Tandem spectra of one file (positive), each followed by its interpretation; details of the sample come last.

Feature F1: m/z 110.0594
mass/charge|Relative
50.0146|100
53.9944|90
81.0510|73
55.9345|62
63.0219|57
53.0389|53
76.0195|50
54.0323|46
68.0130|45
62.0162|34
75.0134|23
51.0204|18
Losses from the precursor: C3H6 to 68.0130. Likely formula C6H7NO ([M+H]+, ion C6H8NO+). tR 28 s.

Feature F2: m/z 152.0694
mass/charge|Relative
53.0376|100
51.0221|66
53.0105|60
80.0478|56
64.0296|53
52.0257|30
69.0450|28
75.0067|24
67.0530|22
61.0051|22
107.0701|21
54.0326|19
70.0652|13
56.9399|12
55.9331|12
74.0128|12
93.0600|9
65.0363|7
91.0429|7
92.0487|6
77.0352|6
Likely formula C8H9NO2 ([M+H]+, ion C8H10NO2+). tR 30 s.

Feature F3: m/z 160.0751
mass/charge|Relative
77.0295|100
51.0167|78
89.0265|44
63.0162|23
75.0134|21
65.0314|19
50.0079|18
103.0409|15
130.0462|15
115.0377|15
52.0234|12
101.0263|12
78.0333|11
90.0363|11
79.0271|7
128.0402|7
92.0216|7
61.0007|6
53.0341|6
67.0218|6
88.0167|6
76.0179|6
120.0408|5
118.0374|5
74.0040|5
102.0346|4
Best ion formula, uncertain: C10H10NO+. Some main peaks are unassigned, so the spectrum may be mixed. tR 31 s.

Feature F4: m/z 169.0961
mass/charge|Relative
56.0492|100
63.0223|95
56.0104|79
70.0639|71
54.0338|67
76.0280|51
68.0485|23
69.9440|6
Likely formula C8H12N2O2 ([M+H]+, ion C8H13N2O2+). tR 37 s.
Possible structures for C8H12N2O2 [M+H]+ (probability): Hexamethylene diisocyanate, O=C=NCCCCCCN=C=O (11%) | Cyclo(-Ala-Pro), CC1N=C(O)C2CCCN2C1=O (7%) | not listed (82%)

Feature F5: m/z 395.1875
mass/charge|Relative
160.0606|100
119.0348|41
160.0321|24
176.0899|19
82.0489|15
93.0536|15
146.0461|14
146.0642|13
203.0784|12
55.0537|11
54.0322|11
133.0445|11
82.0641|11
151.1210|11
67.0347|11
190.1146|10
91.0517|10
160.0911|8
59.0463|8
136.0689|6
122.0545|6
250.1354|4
Small ions: 93.0536 C3H9O3+, 55.0537 C4H7+, 54.0322 C3H4N+. tR 41 s.

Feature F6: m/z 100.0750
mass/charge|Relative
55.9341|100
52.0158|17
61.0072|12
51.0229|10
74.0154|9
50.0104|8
Best ion formula, uncertain: C5H10NO+. Some main peaks are unassigned, so the spectrum may be mixed. tR 44 s.

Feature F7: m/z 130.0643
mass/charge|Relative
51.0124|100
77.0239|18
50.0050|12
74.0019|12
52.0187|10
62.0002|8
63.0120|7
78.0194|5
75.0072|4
Losses from the precursor: C4H8 to 74.0019. Best ion formula, uncertain: C9H8N+. Some main peaks are unassigned, so the spectrum may be mixed. tR 46 s.

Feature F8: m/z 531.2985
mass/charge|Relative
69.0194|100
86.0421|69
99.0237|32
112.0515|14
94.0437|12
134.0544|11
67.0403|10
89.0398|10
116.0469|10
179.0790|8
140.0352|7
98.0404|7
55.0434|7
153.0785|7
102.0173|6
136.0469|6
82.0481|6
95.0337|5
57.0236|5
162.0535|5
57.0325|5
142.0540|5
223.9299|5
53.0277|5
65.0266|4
Small ions: 102.0173 C3H4NO3+, 95.0337 C3H3N4+. tR 48 s.

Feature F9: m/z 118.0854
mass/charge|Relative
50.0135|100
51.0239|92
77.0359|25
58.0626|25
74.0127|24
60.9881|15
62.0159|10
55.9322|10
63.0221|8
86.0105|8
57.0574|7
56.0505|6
Best ion formula, uncertain: C5H12NO2+. Likely class: Carboxylic acids and derivatives. tR 50 s.

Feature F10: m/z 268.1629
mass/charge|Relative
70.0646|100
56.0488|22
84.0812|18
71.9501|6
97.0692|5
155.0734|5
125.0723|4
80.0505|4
Small ions: 84.0812 C5H10N+, 70.0646 C4H8N+, 56.0488 C3H6N+. Often a marker: 84.0812 (lysine or pipecolate immonium), 70.0646 (proline immonium); isomers are possible. tR 51 s.

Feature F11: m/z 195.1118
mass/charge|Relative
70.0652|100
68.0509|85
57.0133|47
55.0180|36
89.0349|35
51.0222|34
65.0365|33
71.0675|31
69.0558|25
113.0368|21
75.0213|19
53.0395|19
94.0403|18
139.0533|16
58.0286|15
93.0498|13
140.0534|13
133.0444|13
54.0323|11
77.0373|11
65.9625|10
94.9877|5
[M+H]+ of C10H14N2O2; a weak lead is O=C1C2CCCN2C(=O)C2CCCN12 or something close to it. This scan alone may not settle the call. tR 52 s.
Possible structures for C10H14N2O2 [M+H]+ (probability): O=C1C2CCCN2C(=O)C2CCCN12 (57%) | C=CCC1NC(=O)C2CCCN2C1=O (4%) | not listed (39%)

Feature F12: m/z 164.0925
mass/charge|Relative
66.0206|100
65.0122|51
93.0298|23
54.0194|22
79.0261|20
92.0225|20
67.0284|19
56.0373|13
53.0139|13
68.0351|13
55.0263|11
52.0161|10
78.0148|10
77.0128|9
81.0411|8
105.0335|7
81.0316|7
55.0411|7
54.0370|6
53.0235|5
[M+H]+ of C7H9N5, probably 6-dimethylaminopurine, CN(C)c1ncnc2nc[nH]c12. tR 53 s.
Possible structures for C7H9N5 [M+H]+ (probability): 6-dimethylaminopurine, CN(C)c1ncnc2nc[nH]c12 (86%) | not listed (14%)

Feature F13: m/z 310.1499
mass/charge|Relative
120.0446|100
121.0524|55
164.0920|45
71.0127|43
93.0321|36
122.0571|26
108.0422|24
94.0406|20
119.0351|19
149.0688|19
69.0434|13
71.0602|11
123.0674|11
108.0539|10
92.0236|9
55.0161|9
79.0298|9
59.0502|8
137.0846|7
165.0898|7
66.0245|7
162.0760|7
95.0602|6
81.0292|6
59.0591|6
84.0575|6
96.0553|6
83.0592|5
Losses from the precursor: C6H10O4 to 164.0920. [M+H]+ of C13H19N5O4; a weak lead is COC1C(CO)OC(n2cnc3c(N(C)C)ncnc32)C1O or something close to it. Likely class: Purine nucleosides. tR 55 s.
Possible structures for C13H19N5O4 [M+H]+ (probability): COC1C(CO)OC(n2cnc3c(N(C)C)ncnc32)C1O (14%) | COC1C(O)C(CO)OC1n1cnc2c(N(C)C)ncnc21 (5%) | COCC1OC(n2cnc3c(N(C)C)ncnc32)C(O)C1O (in silico) (5%) | not listed (76%)

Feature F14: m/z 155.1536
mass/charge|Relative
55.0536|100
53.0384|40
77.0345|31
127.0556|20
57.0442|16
Likely formula C9H18N2 ([M+H]+, ion C9H19N2+). tR 56 s.

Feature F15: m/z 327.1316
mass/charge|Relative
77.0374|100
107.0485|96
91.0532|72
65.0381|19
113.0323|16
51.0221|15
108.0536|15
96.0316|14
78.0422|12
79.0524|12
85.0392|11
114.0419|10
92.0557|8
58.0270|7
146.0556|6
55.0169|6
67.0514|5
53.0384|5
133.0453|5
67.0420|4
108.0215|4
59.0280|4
[M+H]+ of C18H18N2O4; probably O=C1NC(Cc2ccc(O)cc2)C(=O)NC1Cc1ccc(O)cc1 or a near isomer. tR 57 s.
Possible structures for C18H18N2O4 [M+H]+ (probability): O=C1NC(Cc2ccc(O)cc2)C(=O)NC1Cc1ccc(O)cc1 (73%) | 3,6-bis[(2-hydroxyphenyl)methyl]piperazine-2,5-dione, O=C1NC(Cc2ccccc2O)C(=O)NC1Cc1ccccc1O (4%) | not listed (23%)

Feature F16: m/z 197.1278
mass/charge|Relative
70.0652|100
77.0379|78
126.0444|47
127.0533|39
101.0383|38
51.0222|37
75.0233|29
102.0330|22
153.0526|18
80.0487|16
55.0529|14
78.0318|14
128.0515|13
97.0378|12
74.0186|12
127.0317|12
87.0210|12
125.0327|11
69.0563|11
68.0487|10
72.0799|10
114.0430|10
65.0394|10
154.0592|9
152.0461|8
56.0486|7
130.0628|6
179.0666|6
Best ion formula, uncertain: C10H17N2O2+. tR 61 s.

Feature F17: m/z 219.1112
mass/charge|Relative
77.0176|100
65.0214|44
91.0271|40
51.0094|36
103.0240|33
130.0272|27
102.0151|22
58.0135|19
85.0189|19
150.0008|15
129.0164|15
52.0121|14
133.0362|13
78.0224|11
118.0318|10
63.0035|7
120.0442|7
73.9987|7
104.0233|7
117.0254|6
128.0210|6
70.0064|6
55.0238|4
Best ion formula, uncertain: C10H16N2NaO2+. This ion alone may not settle the call. Some main peaks are unassigned, so the spectrum may be mixed. tR 63 s.

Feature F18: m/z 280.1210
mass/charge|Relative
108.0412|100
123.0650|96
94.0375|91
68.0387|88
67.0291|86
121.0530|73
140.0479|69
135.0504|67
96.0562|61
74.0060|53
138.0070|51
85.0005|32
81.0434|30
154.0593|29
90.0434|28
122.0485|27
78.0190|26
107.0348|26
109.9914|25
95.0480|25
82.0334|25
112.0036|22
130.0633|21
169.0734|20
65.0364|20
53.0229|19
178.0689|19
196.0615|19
Small ions: 112.0036 C4H2NO3+, 67.0291 C3H3N2+. tR 66 s.

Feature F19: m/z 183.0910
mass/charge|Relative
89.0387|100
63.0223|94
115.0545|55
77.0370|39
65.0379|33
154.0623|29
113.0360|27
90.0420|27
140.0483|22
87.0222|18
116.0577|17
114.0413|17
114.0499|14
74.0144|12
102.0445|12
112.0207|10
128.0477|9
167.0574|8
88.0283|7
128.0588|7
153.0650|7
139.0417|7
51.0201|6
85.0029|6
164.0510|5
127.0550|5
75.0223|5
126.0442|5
[M+H]+ of C12H10N2; best candidate, uncertain: Harman, Cc1nccc2c1[nH]c1ccccc12. tR 67 s.
Possible structures for C12H10N2 [M+H]+ (probability): Harman, Cc1nccc2c1[nH]c1ccccc12 (53%) | Marinoquinoline A, Cc1nc2ccccc2c2cc[nH]c12 (3%) | not listed (44%)

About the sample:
Source: Antarctic bacteria
Mass spectrometer: Agilent QTOF
Study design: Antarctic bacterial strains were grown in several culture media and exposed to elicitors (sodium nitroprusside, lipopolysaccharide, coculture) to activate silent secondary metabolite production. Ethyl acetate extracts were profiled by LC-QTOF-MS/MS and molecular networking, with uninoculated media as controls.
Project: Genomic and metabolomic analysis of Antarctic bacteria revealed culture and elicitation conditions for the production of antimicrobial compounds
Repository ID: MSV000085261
